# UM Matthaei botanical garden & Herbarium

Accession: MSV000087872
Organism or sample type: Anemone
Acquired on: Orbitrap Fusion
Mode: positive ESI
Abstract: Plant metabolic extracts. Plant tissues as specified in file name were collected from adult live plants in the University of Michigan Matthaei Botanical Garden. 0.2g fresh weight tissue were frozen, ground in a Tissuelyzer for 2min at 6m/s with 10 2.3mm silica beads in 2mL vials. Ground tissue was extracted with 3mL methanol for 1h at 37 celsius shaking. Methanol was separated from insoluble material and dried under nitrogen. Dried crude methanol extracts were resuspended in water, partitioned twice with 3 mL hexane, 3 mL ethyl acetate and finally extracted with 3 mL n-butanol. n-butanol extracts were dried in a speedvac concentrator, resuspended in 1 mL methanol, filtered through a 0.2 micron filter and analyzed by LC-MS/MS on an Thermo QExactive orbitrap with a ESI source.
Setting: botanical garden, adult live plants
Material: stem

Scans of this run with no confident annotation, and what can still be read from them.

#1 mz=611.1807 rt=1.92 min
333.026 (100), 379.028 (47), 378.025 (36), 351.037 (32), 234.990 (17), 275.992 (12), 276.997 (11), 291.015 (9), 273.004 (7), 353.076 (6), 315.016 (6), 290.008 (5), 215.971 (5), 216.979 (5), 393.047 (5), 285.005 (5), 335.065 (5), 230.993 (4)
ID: Ion formula probably C22H36NaO18+. This ion alone may not settle the call. Confidence 0.66.
Peak formulas, by exact mass: m/z 285.005 C5H10NaO12+; m/z 291.015 C13H7O8+; m/z 315.016 C6H12NaO13+; m/z 333.026 C6H14NaO14+

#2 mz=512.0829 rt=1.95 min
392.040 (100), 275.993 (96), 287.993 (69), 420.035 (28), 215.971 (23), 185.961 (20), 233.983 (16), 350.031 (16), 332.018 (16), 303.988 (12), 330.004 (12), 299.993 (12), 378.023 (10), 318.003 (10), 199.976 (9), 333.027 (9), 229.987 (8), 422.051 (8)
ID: Precursor loses C6H10O5 to 350.031, C6H12O6 to 332.018.

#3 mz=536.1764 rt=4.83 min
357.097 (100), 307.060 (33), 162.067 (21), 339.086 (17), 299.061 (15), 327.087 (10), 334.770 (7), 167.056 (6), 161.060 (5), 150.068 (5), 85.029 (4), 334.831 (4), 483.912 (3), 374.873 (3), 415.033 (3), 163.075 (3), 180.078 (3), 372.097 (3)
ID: Ion formula probably C25H30NO12+. Confidence 0.74.
Peak formulas, by exact mass: m/z 85.029 C4H5O2+; m/z 161.060 C10H9O2+; m/z 162.067 C10H10O2+•; m/z 167.056 C5H11O6+; m/z 299.061 C9H15O11+; m/z 327.087 C18H15O6+; m/z 339.086 C19H15O6+; m/z 357.097 C19H17O7+

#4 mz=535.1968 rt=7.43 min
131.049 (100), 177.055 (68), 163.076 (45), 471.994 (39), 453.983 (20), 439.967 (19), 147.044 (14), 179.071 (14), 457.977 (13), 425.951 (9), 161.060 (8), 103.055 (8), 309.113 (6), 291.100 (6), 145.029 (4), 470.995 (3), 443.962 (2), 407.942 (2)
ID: Ion formula probably C30H31O9+. Confidence 0.82.
Peak formulas, by exact mass: m/z 103.055 C8H7+; m/z 131.049 C9H7O+; m/z 147.044 C9H7O2+; m/z 161.060 C10H9O2+; m/z 163.076 C10H11O2+; m/z 177.055 C10H9O3+; m/z 179.071 C10H11O3+; m/z 309.113 C19H17O4+

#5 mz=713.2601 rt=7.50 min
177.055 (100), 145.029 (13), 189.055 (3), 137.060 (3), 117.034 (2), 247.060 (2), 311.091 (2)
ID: Tentatively Boehmenan, COc1cc(C=CC(=O)OCCCc2cc(OC)c3c(c2)C(COC(=O)C=Cc2ccc(O)c(OC)c2)C(c2ccc(O)c(OC)c2)O3)ccc1O or a related isomer (C40H40O12, [M+H]+). Confidence 0.51.
Peak formulas, by exact mass: m/z 145.029 C9H5O2+; m/z 177.055 C10H9O3+
Possible structures (probability): COc1cc(C=CC(=O)OCCCc2ccc(OC)c3c2C(COC(=O)C=Cc2ccc(O)c(OC)c2)C(c2ccc(O)c(OC)c2)O3)ccc1O as [M+H]+ (0.15); Boehmenan, COc1cc(C=CC(=O)OCCCc2cc(OC)c3c(c2)C(COC(=O)C=Cc2ccc(O)c(OC)c2)C(c2ccc(O)c(OC)c2)O3)ccc1O as [M+H]+ (0.13); Erythro-carolignan E, COc1cc(C=CC(=O)OCCCc2ccc(OC(COC(=O)C=Cc3ccc(O)c(OC)c3)C(O)c3ccc(O)c(OC)c3)c(OC)c2)ccc1O as [M+H-H2O]+ (0.04); not listed (0.68)

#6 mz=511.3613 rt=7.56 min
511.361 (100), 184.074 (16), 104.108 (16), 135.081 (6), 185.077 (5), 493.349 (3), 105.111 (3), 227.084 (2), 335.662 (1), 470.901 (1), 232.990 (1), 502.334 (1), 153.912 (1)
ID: Fragments with one fitting formula: 135.081 C9H11O+, 104.108 C5H14NO+.

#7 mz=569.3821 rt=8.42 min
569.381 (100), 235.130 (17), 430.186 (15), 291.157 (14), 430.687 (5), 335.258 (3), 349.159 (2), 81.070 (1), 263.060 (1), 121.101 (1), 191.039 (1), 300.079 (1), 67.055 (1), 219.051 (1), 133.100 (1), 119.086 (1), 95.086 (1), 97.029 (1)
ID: Ion formula probably C35H53O6+. A better scan would help confirm this.
